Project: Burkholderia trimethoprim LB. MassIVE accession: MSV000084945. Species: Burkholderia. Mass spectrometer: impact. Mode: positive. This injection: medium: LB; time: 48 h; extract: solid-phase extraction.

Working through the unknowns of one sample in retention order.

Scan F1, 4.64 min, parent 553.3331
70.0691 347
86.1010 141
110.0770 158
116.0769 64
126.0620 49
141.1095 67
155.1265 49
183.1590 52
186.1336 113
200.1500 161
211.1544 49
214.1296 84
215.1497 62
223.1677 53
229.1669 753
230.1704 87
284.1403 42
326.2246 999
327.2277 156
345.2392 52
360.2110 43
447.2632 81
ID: [M+H]+ of C26H44N6O7; a weak lead is CCC(C)C(NC(=O)C(N)CC(N)=O)C(=O)N1CCCC1C(=O)N1CCCC1C(=O)NC(CC(C)C)C(=O)O or something close to it. A better scan would help confirm this.
Candidates for C26H44N6O7 [M+H]+, with the chance of each: 0.28 CCC(C)C(NC(=O)C(N)CC(N)=O)C(=O)N1CCCC1C(=O)N1CCCC1C(=O)NC(CC(C)C)C(=O)O; 0.08 CCC(C)C(NC(=O)C1CCCN1C(=O)C1CCCN1C(=O)C(NC(=O)C(N)CC(N)=O)C(C)CC)C(=O)O (in silico); 0.64 not listed
Peaks: 200.1500 C8H18N5O+; 214.1296 C8H16N5O2+; 215.1497 C9H19N4O2+; 229.1669 C10H21N4O2+; 284.1403 C16H18N3O2+; 326.2246 C22H30O2+•

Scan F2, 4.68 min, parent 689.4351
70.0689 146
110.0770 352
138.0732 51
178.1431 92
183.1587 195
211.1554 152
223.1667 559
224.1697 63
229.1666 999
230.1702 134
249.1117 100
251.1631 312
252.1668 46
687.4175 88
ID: C34H57N8O7+; most likely C34H56N8O7 as [M+H]+. No structure assigned. A better scan would help confirm this.
Candidates for C34H56N8O7 [M+H]+, with the chance of each: 0.25 CC(C)CC(NC(=O)C1CCCN1C(=O)C(CC(C)C)NC(=O)C1CCCN1C(=O)C(CC(C)C)NC(=O)C(N)Cc1cnc[nH]1)C(=O)O; 0.03 CC(C)CC(N)C(=O)NC(Cc1cnc[nH]1)C(=O)NC(CC(C)C)C(=O)N1CCCC1C(=O)NC(CC(C)C)C(=O)N1CCCC1C(=O)O; 0.72 not listed
Peaks: 178.1431 C8H20NO3+; 211.1554 C10H19N4O+; 223.1667 C10H19N6+; 229.1666 C10H21N4O2+; 249.1117 C14H17O4+; 251.1631 C13H21N3O2+•

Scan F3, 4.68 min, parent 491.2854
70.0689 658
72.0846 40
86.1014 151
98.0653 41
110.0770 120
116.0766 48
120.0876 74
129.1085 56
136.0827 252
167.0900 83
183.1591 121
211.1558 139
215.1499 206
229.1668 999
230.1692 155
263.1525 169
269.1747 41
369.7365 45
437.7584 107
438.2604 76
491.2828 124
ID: Ion formula C25H39N4O6+; adduct and structure open. A better scan would help confirm this.

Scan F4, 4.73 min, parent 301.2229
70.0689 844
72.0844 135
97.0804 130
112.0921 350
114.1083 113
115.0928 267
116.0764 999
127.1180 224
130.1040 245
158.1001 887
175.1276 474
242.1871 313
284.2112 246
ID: Ion formula C14H29N4O3+; adduct and structure open. A better scan would help confirm this.

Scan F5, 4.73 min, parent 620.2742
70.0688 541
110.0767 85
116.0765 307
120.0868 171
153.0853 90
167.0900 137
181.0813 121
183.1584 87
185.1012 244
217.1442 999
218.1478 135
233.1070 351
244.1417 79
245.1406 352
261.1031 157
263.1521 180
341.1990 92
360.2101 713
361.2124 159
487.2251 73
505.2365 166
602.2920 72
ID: C29H42N5O8S+; most likely C29H41N5O8S as [M+H]+. No structure assigned. A better scan would help confirm this.
Candidates for C29H41N5O8S [M+H]+, with the chance of each: 0.18 CSCCC(NC(=O)C(N)CCC(=O)O)C(=O)N1CCCC1C(=O)NC(Cc1ccccc1)C(=O)N1CCCC1C(=O)O (in silico); 0.82 not listed
Peaks: 181.0813 C5H13N2O5+; 245.1406 C13H17N4O+; 263.1521 C15H21NO3+•; 341.1990 C15H33O6S+; 505.2365 C26H37N2O6S+

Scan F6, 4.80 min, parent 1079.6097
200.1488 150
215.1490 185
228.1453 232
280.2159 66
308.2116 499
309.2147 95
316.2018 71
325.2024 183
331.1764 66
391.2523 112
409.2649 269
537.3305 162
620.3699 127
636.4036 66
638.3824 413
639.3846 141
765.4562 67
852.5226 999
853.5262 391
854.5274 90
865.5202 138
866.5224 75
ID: C49H83N12O15+; most likely C49H82N12O15 as [M+H]+. No structure assigned. A better scan would help confirm this.
Candidates for C49H82N12O15 [M+H]+, with the chance of each: 0.16 CCC(C)C(NC(=O)C(N)CC(N)=O)C(=O)N1CCCC1C(=O)N1CCCC1C(=O)NC(CC(C)C)C(=O)NC(C(=O)NC(CCC(N)=O)C(=O)NC(C(=O)N1CCCC1C(=O)NC(C(=O)O)C(C)C)C(C)O)C(C)O; 0.84 not listed
Peaks: 228.1453 C9H18N5O2+; 308.2116 C20H26N3+; 316.2018 C18H26N3O2+; 391.2523 C13H31N10O4+

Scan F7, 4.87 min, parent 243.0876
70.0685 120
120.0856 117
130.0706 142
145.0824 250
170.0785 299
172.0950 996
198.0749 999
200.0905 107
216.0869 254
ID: Ion formula C12H11N4O2+; adduct and structure open. A better scan would help confirm this.

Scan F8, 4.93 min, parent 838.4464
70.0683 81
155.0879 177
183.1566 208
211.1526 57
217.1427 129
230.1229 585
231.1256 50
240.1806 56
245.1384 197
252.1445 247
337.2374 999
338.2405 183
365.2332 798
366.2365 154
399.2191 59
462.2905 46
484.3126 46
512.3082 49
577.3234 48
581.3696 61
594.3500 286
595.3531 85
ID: C41H60N9O10+; most likely C41H59N9O10 as [M+H]+. No structure assigned. A better scan would help confirm this.
Candidates for C41H59N9O10 [M+H]+, with the chance of each: 0.35 CCC(C)C(NC(=O)C1CCCN1C(=O)CNC(=O)C1CCCN1C(=O)C(Cc1ccccc1)NC(=O)C1CCCN1)C(=O)N1CCCC1C(=O)NC(CC(N)=O)C(=O)O; 0.03 CC(C)CC(NC(=O)C1CCCN1C(=O)CNC(=O)C1CCCN1C(=O)C(Cc1ccccc1)NC(=O)C1CCCN1)C(=O)N1CCCC1C(=O)NC(CC(N)=O)C(=O)O (in silico); 0.62 not listed
Peaks: 217.1427 C11H21O4+; 245.1384 C12H21O5+; 252.1445 C10H22NO6+; 337.2374 C20H33O4+; 462.2905 C32H36N3+

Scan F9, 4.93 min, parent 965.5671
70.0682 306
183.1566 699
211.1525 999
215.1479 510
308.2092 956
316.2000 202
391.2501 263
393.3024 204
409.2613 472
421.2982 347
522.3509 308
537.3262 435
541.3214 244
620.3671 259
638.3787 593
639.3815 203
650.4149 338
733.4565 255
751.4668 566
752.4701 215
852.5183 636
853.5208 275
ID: C45H77N10O13+; most likely C45H76N10O13 as [M+H]+. No structure assigned. A better scan would help confirm this.
Candidates for C45H76N10O13 [M+H]+, with the chance of each: 0.37 CCC(C)C(N)C(=O)N1CCCC1C(=O)N1CCCC1C(=O)NC(CC(C)C)C(=O)NC(C(=O)NC(CCC(N)=O)C(=O)NC(C(=O)N1CCCC1C(=O)NC(C(=O)O)C(C)C)C(C)O)C(C)O; 0.63 not listed
Peaks: 308.2092 C15H26N5O2+; 316.2000 C14H22N9+; 391.2501 C24H31N4O+; 393.3024 C25H37N4+; 852.5183 C40H70N9O11+

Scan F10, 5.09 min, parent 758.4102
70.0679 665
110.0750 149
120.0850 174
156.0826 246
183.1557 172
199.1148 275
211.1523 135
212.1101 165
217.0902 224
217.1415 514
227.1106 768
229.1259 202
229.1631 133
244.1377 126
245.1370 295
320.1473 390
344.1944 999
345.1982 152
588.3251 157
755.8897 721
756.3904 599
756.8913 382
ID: Ion formula probably C37H56N7O10+. A better scan would help confirm this.
Candidates for C37H55N7O10 [M+H]+, with the chance of each: 0.14 CC(NC(=O)C(N)C(C)C)C(=O)N1CCCC1C(=O)NC(Cc1ccccc1)C(=O)N1CCCC1C(=O)NC(CCC(=O)O)C(=O)NC(C(=O)O)C(C)C (in silico); 0.86 not listed
Peaks: 217.1415 C7H17N6O2+; 320.1473 C13H18N7O3+; 588.3251 C26H46N5O10+

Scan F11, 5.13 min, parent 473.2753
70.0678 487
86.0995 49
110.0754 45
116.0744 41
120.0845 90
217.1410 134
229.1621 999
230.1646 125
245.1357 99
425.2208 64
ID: Ion formula C25H37N4O5+; adduct and structure open. A better scan would help confirm this. Much of the strong signal is not assigned to this ion.

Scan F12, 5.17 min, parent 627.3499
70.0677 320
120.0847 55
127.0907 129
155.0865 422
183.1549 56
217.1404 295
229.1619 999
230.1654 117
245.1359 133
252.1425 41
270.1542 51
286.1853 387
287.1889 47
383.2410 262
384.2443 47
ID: Ion formula C32H47N6O7+; adduct and structure open. A better scan would help confirm this.

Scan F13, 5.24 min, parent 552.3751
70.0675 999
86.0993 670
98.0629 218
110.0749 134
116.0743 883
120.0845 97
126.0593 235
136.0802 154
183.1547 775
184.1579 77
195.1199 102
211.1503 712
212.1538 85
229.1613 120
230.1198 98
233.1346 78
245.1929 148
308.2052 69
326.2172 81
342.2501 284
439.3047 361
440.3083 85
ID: Ion formula C28H50N5O6+; adduct and structure open. A better scan would help confirm this. Much of the strong signal is not assigned to this ion.

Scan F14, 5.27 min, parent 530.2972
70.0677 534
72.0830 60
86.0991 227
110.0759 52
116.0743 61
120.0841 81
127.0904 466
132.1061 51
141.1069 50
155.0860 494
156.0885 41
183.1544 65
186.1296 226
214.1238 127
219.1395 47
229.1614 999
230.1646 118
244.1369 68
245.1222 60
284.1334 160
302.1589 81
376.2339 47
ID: Ion formula C27H40N5O6+; adduct and structure open. A better scan would help confirm this. Much of the strong signal is not assigned to this ion.

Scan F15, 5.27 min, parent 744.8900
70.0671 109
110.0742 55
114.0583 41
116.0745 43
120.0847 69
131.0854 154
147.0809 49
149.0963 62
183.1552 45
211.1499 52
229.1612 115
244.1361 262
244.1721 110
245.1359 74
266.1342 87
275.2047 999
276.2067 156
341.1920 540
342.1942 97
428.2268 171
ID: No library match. Formula: undetermined. By mass alone: 149.0963 C10H13O+, 131.0854 C10H11+.

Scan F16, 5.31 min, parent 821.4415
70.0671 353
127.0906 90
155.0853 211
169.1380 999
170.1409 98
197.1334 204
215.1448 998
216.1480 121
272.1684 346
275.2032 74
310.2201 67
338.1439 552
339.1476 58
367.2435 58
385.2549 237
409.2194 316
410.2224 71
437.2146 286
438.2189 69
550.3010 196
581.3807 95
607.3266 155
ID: C38H61N8O12+; most likely C38H60N8O12 as [M+H]+. No structure assigned. A better scan would help confirm this.
Candidates for C38H60N8O12 [M+H]+, with the chance of each: 0.16 CC(C)CC(NC(=O)C(NC(=O)C1CCCN1C(=O)C(CCC(=O)O)NC(=O)C1CCC(=O)N1)C(C)C)C(=O)NCC(=O)N1CCCC1C(=O)NC(C(=O)O)C(C)C (in silico); 0.84 not listed
Peaks: 155.0853 C12H11+; 197.1334 C15H17+; 310.2201 C10H28N7O4+; 338.1439 C13H24NO9+

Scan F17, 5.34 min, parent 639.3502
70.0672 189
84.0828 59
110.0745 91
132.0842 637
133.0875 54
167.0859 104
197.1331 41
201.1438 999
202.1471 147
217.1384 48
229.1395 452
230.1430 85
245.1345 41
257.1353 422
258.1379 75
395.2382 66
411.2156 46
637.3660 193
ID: Ion formula C33H47N6O7+; adduct and structure open. A better scan would help confirm this.

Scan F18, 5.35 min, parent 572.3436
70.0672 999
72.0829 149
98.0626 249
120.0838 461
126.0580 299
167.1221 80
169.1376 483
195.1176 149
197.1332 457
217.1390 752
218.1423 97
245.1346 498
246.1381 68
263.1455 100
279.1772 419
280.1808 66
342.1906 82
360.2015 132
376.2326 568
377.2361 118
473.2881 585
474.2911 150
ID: Ion formula C30H46N5O6+; adduct and structure open. A better scan would help confirm this.

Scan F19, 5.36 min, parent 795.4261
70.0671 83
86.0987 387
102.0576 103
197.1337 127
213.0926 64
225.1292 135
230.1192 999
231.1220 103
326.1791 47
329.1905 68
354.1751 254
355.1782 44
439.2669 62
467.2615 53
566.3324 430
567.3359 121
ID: Ion formula probably C36H59N8O12+. A better scan would help confirm this.

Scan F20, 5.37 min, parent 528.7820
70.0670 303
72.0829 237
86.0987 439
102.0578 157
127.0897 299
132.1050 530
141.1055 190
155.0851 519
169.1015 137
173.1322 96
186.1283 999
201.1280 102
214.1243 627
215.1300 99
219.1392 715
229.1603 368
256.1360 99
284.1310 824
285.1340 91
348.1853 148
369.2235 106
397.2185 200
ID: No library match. Formula: undetermined. By mass alone: 173.1322 C13H17+, 169.1015 C13H13+, 155.0851 C12H11+.

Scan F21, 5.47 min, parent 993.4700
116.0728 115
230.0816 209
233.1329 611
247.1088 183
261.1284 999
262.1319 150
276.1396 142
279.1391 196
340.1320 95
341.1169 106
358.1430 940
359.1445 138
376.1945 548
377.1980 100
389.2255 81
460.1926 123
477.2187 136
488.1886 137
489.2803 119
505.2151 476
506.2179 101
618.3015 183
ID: Ion formula probably C47H65N10O14+.
Peaks: 230.0816 C13H12NO3+; 233.1329 C18H17+; 247.1088 C13H15N2O3+; 261.1284 C19H17O+; 279.1391 C19H19O2+; 376.1945 C13H26N7O6+

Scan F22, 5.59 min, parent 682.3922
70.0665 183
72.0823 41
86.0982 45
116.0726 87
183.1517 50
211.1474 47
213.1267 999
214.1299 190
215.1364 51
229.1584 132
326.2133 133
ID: Ion formula probably C35H52N7O7+. This ion alone may not settle the call.
Peaks: 211.1474 C16H19+; 213.1267 C15H17O+; 229.1584 C16H21O+
